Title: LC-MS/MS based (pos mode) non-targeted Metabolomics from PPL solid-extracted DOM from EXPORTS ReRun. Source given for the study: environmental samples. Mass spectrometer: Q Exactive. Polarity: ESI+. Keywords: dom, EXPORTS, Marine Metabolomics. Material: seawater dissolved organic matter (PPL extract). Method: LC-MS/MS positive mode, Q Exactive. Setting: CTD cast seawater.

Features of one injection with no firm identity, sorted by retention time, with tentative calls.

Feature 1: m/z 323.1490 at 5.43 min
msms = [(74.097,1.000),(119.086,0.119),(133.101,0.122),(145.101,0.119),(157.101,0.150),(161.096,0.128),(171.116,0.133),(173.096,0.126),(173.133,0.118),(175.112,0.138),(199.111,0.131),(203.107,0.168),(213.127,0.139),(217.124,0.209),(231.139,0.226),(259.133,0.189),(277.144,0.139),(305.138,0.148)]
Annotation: C17H23O6+; most likely C17H22O6 as [M+H]+. No structure assigned. (p = 0.94).
Peak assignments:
- m/z 119.086 C9H11+
- m/z 133.101 C10H13+
- m/z 145.101 C11H13+
- m/z 157.101 C12H13+
- m/z 161.096 C11H13O+
- m/z 171.116 C13H15+
- m/z 173.096 C12H13O+
- m/z 173.133 C13H17+
- m/z 175.112 C12H15O+
- m/z 199.111 C14H15O+
- m/z 203.107 C13H15O2+
- m/z 213.127 C15H17O+
- m/z 217.124 C14H17O2+
- m/z 231.139 C15H19O2+ (loss of C2H4O4)
- m/z 259.133 C16H19O3+ (loss of CH2O2 + H2O)
- m/z 277.144 C16H21O4+ (loss of CH2O2)
- m/z 305.138 C17H21O5+ (loss of H2O)

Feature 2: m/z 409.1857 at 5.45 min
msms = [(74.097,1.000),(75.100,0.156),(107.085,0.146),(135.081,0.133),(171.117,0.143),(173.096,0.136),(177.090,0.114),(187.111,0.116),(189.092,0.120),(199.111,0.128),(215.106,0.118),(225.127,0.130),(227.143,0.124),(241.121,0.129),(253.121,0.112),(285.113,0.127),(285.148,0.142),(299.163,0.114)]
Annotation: Ion formula probably C21H29O8+.

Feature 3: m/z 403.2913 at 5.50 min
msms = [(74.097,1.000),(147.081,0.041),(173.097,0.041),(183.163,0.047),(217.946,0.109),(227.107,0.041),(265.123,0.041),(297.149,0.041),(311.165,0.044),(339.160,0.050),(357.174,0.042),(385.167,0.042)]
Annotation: Low-mass fragments fit 74.097 C4H12N+. Formula candidates: C19H39N4O5+ 0.10.

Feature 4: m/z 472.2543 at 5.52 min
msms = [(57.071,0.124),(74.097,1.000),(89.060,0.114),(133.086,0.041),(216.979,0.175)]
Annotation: Low-mass fragments fit 89.060 C4H9O2+, 74.097 C4H12N+.

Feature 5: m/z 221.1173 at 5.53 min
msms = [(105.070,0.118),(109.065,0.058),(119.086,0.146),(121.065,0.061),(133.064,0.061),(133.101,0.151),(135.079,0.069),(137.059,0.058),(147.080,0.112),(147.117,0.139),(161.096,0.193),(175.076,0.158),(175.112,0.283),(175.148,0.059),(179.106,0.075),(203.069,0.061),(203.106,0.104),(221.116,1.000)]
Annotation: Mass differences fit CH2O2 to 175.112, C2H6O to 175.076, C2H4O2 to 161.096, C2H2O3 to 147.117. Low-mass fragments fit 147.117 C11H15+, 133.101 C10H13+, 121.065 C8H9O+, 119.086 C9H11+, 109.065 C7H9O+, 105.070 C8H9+.

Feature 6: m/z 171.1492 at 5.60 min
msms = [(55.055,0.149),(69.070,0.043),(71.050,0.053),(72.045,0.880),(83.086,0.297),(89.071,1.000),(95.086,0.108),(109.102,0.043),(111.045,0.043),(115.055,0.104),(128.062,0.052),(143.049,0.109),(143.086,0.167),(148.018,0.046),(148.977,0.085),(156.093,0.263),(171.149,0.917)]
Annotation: [M+H]+ of C9H18N2O; best candidate, uncertain: 3-Cyclohexyl-1,1-dimethylurea, CN(C)C(=O)NC1CCCCC1. (p = 0.53).
Structure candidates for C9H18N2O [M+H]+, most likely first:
- 3-Cyclohexyl-1,1-dimethylurea, CN(C)C(=O)NC1CCCCC1 0.53
- not listed 0.47
Peak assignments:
- m/z 55.055 C4H7+
- m/z 69.070 C5H9+
- m/z 71.050 C4H7O+
- m/z 72.045 C3H6NO+ (loss of C6H13N)
- m/z 83.086 C6H11+ (loss of C3H8N2O)
- m/z 89.071 C3H9N2O+ (loss of C6H10)
- m/z 95.086 C7H11+ (loss of C2H8N2O)
- m/z 109.102 C8H13+ (loss of CH6N2O)
- m/z 171.149 C9H19N2O+ precursor

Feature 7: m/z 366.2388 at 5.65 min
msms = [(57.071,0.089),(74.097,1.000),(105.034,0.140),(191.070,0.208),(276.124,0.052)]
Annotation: Formula candidates: C19H32N3O4+ 0.89. The first would be C19H31N3O4 as [M+H]+. Assuming C19H32N3O4+: fragment formulas: 191.070 C11H11O3+, 105.034 C7H5O+, 74.097 C4H12N+, 57.071 C4H9+.

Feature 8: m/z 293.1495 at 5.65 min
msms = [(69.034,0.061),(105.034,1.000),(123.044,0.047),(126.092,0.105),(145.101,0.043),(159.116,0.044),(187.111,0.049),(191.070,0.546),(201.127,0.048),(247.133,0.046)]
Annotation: Ion formula probably C15H21N2O4+. This ion alone may not settle the call. (p = 0.56).
Peak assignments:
- m/z 69.034 C4H5O+
- m/z 105.034 C7H5O+
- m/z 123.044 C7H7O2+
- m/z 126.092 C7H12NO+
- m/z 145.101 C11H13+
- m/z 159.116 C12H15+
- m/z 187.111 C13H15O+
- m/z 191.070 C11H11O3+

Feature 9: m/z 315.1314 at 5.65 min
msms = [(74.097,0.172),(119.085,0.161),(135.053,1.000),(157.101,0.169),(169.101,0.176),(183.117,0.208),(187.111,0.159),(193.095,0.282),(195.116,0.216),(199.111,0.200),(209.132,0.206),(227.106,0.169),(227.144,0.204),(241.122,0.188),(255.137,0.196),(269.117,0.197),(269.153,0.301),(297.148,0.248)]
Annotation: Low-mass fragments fit 119.085 C9H11+, 74.097 C4H12N+.

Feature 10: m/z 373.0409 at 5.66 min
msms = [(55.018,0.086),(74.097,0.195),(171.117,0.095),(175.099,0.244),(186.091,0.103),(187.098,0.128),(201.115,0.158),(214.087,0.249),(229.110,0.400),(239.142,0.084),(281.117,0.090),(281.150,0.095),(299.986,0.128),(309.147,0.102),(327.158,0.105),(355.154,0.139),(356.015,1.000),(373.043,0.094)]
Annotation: Mass differences fit NH3 to 356.015. Low-mass fragments fit 74.097 C4H12N+, 55.018 C3H3O+.

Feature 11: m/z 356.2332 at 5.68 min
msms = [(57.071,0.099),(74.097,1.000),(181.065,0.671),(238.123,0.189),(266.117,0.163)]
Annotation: Formula candidates: C21H30N3O2+ 0.81. The first would be C21H29N3O2 as [M+H]+. Assuming C21H30N3O2+: fragments: 238.123 C16H16NO+, 181.065 C13H9O+, 74.097 C4H12N+, 57.071 C4H9+.

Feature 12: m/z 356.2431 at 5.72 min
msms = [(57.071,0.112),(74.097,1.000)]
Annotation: Ion formula probably C19H34NO5+. (p = 0.58).
Peak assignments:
- m/z 57.071 C4H9+
- m/z 74.097 C4H12N+

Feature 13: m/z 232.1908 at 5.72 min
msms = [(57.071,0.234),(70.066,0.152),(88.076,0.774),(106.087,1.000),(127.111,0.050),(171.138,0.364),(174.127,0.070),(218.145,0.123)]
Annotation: Likely N,N-bis(2-hydroxyethyl)octanamide, CCCCCCCC(=O)N(CCO)CCO (C12H25NO3, [M+H]+). Likely class: Fatty Acyls. (p = 0.76).
Structure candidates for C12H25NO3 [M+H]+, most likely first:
- N,N-bis(2-hydroxyethyl)octanamide, CCCCCCCC(=O)N(CCO)CCO 0.76
- not listed 0.24
Peak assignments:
- m/z 57.071 C4H9+
- m/z 70.066 C4H8N+
- m/z 88.076 C4H10NO+
- m/z 106.087 C4H12NO2+
- m/z 127.111 C8H15O+
- m/z 171.138 C10H19O2+ (loss of C2H7NO)

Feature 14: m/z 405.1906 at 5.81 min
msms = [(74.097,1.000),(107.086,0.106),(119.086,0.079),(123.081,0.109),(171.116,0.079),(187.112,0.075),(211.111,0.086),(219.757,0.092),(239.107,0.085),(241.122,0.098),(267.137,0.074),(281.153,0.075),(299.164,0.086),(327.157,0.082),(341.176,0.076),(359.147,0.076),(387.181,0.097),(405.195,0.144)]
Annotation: Ion formula probably C22H29O7+. Some main peaks are unassigned, so the spectrum may be mixed.

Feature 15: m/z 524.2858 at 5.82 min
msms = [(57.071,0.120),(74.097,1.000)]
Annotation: Ion formula probably C27H42NO9+. (p = 0.71).
Peak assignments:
- m/z 57.071 C4H9+
- m/z 74.097 C4H12N+

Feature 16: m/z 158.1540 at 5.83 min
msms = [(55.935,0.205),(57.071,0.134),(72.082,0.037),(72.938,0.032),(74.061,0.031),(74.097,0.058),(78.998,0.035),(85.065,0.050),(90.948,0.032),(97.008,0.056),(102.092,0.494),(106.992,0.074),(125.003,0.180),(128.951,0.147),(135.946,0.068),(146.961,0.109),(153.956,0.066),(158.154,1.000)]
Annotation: C9H20NO+; most likely C9H19NO as [M+H]+. No structure assigned.

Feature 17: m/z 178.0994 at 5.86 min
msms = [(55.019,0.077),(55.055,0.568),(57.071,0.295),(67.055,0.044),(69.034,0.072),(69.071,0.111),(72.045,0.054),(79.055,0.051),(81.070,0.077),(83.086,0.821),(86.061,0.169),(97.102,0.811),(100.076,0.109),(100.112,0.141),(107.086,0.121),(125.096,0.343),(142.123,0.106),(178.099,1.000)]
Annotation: C8H17ClNO+; most likely C8H16ClNO as [M+H]+. No structure assigned. (p = 0.89).
Structure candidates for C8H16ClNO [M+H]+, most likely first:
- 8-chlorooctanamide, NC(=O)CCCCCCCCl 0.34
- 3-chlorooctanamide, CCCCCC(Cl)CC(N)=O 0.06
- not listed 0.60
Peak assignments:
- m/z 55.019 C3H3O+
- m/z 55.055 C4H7+
- m/z 57.071 C4H9+
- m/z 67.055 C5H7+
- m/z 69.034 C4H5O+
- m/z 69.071 C5H9+
- m/z 72.045 C3H6NO+
- m/z 79.055 C6H7+ (loss of C2H10ClNO)
- m/z 81.070 C6H9+ (loss of C2H8ClNO)
- m/z 83.086 C6H11+ (loss of C2H6ClNO)
- m/z 86.061 C4H8NO+ (loss of C4H9Cl)
- m/z 97.102 C7H13+ (loss of CH4ClNO)
- m/z 100.076 C5H10NO+ (loss of C3H7Cl)
- m/z 100.112 C6H14N+ (loss of C2H3ClO)
- m/z 142.123 C8H16NO+ (loss of HCl)
- m/z 178.099 C8H17ClNO+ precursor

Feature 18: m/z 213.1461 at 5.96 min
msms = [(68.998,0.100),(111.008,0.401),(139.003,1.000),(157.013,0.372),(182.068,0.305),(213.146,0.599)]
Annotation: The ion is C10H22NaO3+. This ion alone may not settle the call. Some main peaks are unassigned, so the spectrum may be mixed.

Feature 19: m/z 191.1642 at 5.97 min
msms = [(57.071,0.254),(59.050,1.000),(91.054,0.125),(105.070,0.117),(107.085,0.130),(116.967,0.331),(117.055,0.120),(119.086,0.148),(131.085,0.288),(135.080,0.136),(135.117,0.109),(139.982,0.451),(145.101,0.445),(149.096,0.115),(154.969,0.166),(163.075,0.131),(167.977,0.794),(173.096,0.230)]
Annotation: C10H23O3+; most likely C10H22O3 as [M+H]+. No structure assigned. Some main peaks are unassigned, so the spectrum may be mixed.

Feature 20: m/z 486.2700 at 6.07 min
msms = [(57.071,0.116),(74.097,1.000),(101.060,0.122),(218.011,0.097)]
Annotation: Low-mass fragments fit 101.060 C5H9O2+, 74.097 C4H12N+.

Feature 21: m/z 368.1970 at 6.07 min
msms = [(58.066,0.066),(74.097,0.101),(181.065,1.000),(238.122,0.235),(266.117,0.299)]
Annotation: Ion formula probably C21H26N3O3+. (p = 0.80).
Peak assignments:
- m/z 58.066 C3H8N+
- m/z 74.097 C4H12N+
- m/z 181.065 C13H9O+
- m/z 238.122 C16H16NO+
- m/z 266.117 C17H16NO2+

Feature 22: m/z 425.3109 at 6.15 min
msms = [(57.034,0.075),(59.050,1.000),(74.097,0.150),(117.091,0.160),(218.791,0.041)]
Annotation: [M+H]+ of C21H44O8; a weak lead is CC(O)COCC(C)OCC(C)OCC(C)OCC(C)OCC(C)OCC(C)O or something close to it. Likely class: Organooxygen compounds. (p = 0.52).
Structure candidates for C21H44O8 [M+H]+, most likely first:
- PPG (7), CC(O)COC(C)COC(C)COC(C)COC(C)COC(C)COC(C)CO 0.30
- CC(O)COCC(C)OCC(C)OCC(C)OCC(C)OCC(C)OCC(C)O 0.04
- not listed 0.66
Peak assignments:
- m/z 57.034 C3H5O+
- m/z 59.050 C3H7O+
- m/z 117.091 C6H13O2+

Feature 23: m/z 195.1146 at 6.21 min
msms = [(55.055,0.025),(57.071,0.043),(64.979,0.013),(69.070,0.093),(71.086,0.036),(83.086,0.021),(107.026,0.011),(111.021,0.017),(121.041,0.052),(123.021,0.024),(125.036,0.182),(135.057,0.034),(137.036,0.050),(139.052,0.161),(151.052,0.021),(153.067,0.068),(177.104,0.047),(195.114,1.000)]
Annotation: [M+H]+ of C8H19O3P; a weak lead is Octylphosphonic acid, CCCCCCCCP(=O)(O)O or something close to it. Likely class: Organic phosphonic acids and derivatives. (p = 0.61).
Structure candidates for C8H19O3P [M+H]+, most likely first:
- Octylphosphonic acid, CCCCCCCCP(=O)(O)O 0.41
- not listed 0.59
Peak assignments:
- m/z 55.055 C4H7+
- m/z 57.071 C4H9+
- m/z 69.070 C5H9+
- m/z 71.086 C5H11+
- m/z 83.086 C6H11+
- m/z 111.021 C2H8O3P+ (loss of C6H12)
- m/z 123.021 C3H8O3P+ (loss of C5H12)
- m/z 125.036 C3H10O3P+ (loss of C5H10)
- m/z 137.036 C4H10O3P+ (loss of C4H10)
- m/z 139.052 C4H12O3P+ (loss of C4H8)
- m/z 151.052 C5H12O3P+ (loss of C3H8)
- m/z 153.067 C5H14O3P+ (loss of C3H6)
- m/z 195.114 C8H20O3P+ precursor

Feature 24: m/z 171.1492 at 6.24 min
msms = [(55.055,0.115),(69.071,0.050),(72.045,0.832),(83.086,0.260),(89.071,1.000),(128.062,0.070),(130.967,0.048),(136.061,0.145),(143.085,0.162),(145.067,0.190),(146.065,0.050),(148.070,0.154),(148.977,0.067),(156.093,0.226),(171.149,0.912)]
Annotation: [M+H]+ of C9H18N2O; best candidate, uncertain: 3-Cyclohexyl-1,1-dimethylurea, CN(C)C(=O)NC1CCCCC1. (p = 0.53).
Structure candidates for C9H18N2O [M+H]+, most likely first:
- 3-Cyclohexyl-1,1-dimethylurea, CN(C)C(=O)NC1CCCCC1 0.53
- not listed 0.47
Peak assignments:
- m/z 55.055 C4H7+
- m/z 69.071 C5H9+
- m/z 72.045 C3H6NO+ (loss of C6H13N)
- m/z 83.086 C6H11+ (loss of C3H8N2O)
- m/z 89.071 C3H9N2O+ (loss of C6H10)
- m/z 171.149 C9H19N2O+ precursor

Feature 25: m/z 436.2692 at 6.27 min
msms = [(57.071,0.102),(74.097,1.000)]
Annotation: Low-mass fragments fit 74.097 C4H12N+. Formula candidates: C24H38NO6+ 0.40.
